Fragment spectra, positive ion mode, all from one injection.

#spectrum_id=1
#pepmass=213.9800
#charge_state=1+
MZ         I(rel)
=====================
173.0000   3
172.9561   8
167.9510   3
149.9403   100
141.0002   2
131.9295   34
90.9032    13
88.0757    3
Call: Reads as inorganic or metal-containing ion. Estimated probability 0.80. RT 6.7 min.

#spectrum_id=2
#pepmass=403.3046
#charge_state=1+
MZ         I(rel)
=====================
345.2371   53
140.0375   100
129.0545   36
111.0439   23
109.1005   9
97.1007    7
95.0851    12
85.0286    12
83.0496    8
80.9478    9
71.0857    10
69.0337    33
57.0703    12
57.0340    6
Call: Low-mass fragments fit 129.0545 C6H9O3+, 111.0439 C6H7O2+, 97.1007 C7H13+, 95.0851 C7H11+, 85.0286 C4H5O2+, 71.0857 C5H11+, 69.0337 C4H5O+, 57.0703 C4H9+. No confident formula. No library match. RT 6.9 min.

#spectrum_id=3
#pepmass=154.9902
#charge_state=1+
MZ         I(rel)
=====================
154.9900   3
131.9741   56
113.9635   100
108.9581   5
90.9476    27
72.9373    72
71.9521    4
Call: Reads as inorganic or metal-containing ion. Estimated probability 0.80. RT 6.5 min.

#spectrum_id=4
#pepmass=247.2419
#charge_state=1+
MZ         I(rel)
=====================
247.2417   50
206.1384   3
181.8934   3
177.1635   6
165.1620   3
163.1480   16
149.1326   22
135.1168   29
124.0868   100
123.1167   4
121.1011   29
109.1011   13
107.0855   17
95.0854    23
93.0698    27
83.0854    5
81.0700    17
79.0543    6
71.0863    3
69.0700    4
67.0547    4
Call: Ion formula C18H31+; adduct and structure open. Estimated probability 1.00. RT 6.8 min.
Peak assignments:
- m/z 247.2417 C18H31+ (precursor)
- m/z 177.1635 C13H21+
- m/z 163.1480 C12H19+
- m/z 149.1326 C11H17+
- m/z 135.1168 C10H15+
- m/z 121.1011 C9H13+
- m/z 109.1011 C8H13+
- m/z 107.0855 C8H11+
- m/z 95.0854 C7H11+
- m/z 93.0698 C7H9+
- m/z 83.0854 C6H11+
- m/z 81.0700 C6H9+
- m/z 79.0543 C6H7+
Possible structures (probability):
- octadeca-7,9,12-trien-6-ol, CCCCCC=CCC=CC=CC(O)CCCCC as [M+H-H2O]+, p=0.16
- octadeca-9,12,15-trien-8-ol, CCC=CCC=CCC=CC(O)CCCCCCC as [M+H-H2O]+, p=0.08
- octadeca-3,6,9,12-tetraene, CCC=CCC=CCC=CCC=CCCCCC as [M+H]+, p=0.06
- none of these, p=0.70

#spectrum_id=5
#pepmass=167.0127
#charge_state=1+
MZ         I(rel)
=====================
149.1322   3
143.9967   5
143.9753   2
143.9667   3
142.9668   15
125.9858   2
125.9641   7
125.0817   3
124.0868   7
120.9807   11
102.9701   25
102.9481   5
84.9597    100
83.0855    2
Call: Reads as inorganic or metal-containing ion. Estimated probability 0.80. RT 6.8 min.

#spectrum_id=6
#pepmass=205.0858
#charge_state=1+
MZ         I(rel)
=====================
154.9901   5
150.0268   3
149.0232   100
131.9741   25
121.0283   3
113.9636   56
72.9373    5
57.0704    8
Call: Likely Monobutyl phthalate, CCCCOC(=O)c1ccccc1C(=O)O (C12H14O4, [M+H-H2O]+). Likely class: Benzene and substituted derivatives. Estimated probability 0.74. RT 6.8 min.
Peak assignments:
- m/z 149.0232 C8H5O3+
- m/z 57.0704 C4H9+
Possible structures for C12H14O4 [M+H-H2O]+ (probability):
- Monobutyl phthalate, CCCCOC(=O)c1ccccc1C(=O)O, p=0.74
- none of these, p=0.26

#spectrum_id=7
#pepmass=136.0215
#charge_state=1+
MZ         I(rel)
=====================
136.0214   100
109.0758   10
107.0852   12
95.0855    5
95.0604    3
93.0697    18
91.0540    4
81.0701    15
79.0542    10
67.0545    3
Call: Best ion formula, uncertain: C7H6NS+. RT 7.0 min.

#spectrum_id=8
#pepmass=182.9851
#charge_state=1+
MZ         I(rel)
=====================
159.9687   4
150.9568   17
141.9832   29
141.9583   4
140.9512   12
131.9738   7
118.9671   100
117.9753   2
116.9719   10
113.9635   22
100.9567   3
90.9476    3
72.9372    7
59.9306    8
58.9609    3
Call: Reads as inorganic or metal-containing ion. Estimated probability 0.80. RT 6.6 min.

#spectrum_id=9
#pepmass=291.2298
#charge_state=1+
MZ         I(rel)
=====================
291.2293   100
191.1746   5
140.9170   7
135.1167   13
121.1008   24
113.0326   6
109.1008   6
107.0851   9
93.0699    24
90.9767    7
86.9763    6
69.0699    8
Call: Low-mass fragments fit 135.1167 C10H15+, 121.1008 C9H13+, 109.1008 C8H13+, 107.0851 C8H11+, 69.0699 C5H9+. No confident formula. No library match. RT 6.7 min.

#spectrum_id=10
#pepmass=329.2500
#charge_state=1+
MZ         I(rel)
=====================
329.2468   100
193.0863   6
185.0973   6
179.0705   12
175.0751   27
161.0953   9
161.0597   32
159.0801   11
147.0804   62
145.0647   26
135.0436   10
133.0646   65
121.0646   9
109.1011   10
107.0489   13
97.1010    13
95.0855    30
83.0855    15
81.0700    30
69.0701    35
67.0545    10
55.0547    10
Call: Best ion formula, uncertain: C22H33O2+. Estimated probability 0.80. RT 6.8 min.
Peak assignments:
- m/z 329.2468 C22H33O2+ (precursor)
- m/z 175.0751 C11H11O2+
- m/z 161.0953 C11H13O+
- m/z 161.0597 C10H9O2+
- m/z 159.0801 C11H11O+
- m/z 147.0804 C10H11O+
- m/z 145.0647 C10H9O+
- m/z 135.0436 C8H7O2+
- m/z 133.0646 C9H9O+
- m/z 121.0646 C8H9O+
- m/z 109.1011 C8H13+
- m/z 107.0489 C7H7O+
- m/z 97.1010 C7H13+
- m/z 95.0855 C7H11+
- m/z 83.0855 C6H11+
- m/z 81.0700 C6H9+
- m/z 69.0701 C5H9+
- m/z 67.0545 C5H7+
- m/z 55.0547 C4H7+

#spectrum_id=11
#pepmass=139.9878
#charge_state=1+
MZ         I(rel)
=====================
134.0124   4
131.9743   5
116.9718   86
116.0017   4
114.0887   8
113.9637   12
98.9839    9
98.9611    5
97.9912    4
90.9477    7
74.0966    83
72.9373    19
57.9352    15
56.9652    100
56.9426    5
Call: Reads as inorganic or metal-containing ion. Estimated probability 0.80. RT 6.7 min.

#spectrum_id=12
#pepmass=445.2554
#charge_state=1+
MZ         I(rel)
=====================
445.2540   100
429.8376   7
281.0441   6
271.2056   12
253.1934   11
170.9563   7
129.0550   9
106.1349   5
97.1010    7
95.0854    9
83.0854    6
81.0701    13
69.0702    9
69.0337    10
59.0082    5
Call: Best ion formula, uncertain: C24H38NaO6+. A better scan would help confirm this. Estimated probability 0.77. RT 6.5 min.
Peak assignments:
- m/z 445.2540 C24H38NaO6+ (precursor)
- m/z 271.2056 C19H27O+
- m/z 129.0550 C6H9O3+
- m/z 97.1010 C7H13+
- m/z 95.0854 C7H11+
- m/z 83.0854 C6H11+
- m/z 81.0701 C6H9+
- m/z 69.0702 C5H9+
- m/z 69.0337 C4H5O+

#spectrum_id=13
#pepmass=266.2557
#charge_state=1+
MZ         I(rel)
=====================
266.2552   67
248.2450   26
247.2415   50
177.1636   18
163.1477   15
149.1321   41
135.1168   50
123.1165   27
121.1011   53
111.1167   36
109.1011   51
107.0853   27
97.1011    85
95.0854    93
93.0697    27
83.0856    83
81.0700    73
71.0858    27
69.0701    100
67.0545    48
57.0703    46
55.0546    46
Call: Best ion formula, uncertain: C18H33O+. The selected precursor is its M+1 isotope peak. Estimated probability 0.71. RT 6.8 min.

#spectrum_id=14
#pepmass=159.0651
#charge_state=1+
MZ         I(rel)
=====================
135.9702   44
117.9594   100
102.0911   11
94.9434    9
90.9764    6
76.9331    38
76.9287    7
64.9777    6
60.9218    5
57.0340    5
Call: Reads as inorganic or metal-containing ion. Estimated probability 0.80. RT 6.9 min.

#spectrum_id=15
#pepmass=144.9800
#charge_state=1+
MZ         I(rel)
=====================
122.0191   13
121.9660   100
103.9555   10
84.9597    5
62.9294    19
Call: Reads as inorganic or metal-containing ion. Estimated probability 0.80. RT 6.9 min.

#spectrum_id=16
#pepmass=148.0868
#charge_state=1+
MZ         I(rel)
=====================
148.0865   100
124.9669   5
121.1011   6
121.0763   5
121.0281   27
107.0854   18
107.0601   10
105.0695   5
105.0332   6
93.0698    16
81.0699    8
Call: Ion formula C8H10N3+; adduct and structure open. May be an in-source fragment. RT 7.0 min.

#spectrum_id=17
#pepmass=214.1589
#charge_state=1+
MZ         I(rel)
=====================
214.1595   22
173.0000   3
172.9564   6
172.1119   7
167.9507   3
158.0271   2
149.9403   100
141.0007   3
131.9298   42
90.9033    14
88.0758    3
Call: Reads as inorganic or metal-containing ion. Estimated probability 0.80. RT 6.9 min.

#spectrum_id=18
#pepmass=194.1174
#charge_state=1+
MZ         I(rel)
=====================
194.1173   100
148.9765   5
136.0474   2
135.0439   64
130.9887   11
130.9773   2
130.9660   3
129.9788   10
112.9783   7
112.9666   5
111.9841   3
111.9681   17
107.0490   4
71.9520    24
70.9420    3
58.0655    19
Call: Ion C11H16NO2+, likely [M]+ of C11H16NO2; structure open. Estimated probability 0.81. RT 6.7 min.
Peak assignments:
- m/z 194.1173 C11H16NO2+ (precursor)
- m/z 135.0439 C8H7O2+
- m/z 107.0490 C7H7O+
- m/z 58.0655 C3H8N+
Possible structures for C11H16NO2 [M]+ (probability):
- (4-carboxyphenyl)methyl-trimethylazanium, C[N+](C)(C)Cc1ccc(C(=O)O)cc1, p=0.48
- (3-carboxyphenyl)methyl-trimethylazanium, C[N+](C)(C)Cc1cccc(C(=O)O)c1, p=0.03
- none of these, p=0.49

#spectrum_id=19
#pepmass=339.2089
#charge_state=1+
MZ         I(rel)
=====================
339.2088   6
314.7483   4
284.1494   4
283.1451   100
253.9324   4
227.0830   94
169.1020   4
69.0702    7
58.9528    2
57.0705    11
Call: Mass differences fit C4H8 to 283.1451. Low-mass fragments fit 69.0702 C5H9+. No confident formula. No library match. RT 6.7 min.

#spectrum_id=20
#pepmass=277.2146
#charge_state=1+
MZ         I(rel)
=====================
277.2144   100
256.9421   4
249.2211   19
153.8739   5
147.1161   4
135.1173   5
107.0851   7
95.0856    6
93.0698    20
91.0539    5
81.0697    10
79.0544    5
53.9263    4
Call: Low-mass fragments fit 107.0851 C8H11+, 95.0856 C7H11+, 93.0698 C7H9+, 91.0539 C7H7+, 81.0697 C6H9+, 79.0544 C6H7+. No confident formula. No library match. RT 6.7 min.

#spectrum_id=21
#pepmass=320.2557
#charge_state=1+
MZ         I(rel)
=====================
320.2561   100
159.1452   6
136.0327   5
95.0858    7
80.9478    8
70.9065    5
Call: Ion formula C18H35NNaO2+; adduct and structure open. This ion alone may not settle the call. RT 6.6 min.

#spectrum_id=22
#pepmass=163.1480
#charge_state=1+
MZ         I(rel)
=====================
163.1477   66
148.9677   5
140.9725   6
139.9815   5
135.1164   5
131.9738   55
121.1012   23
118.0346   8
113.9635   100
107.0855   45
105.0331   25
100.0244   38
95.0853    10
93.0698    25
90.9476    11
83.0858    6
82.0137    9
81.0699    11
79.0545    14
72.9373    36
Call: Best ion formula, uncertain: C12H19+. Much of the strong signal is not assigned to this ion. RT 6.8 min.

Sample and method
Source: Homo sapiens
Instrument: Q Exactive
Preparation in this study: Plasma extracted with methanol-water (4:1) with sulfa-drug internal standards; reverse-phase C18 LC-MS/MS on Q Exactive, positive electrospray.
Sample metadata: clinical group: sleep deprivation; extract: methanol-water (4:1); time: Visit2; sampling clock time: 23:15; material: blood plasma; method: C18 positive mode Q Exactive
Project: ONR Primary - Human-Plasma
Accession: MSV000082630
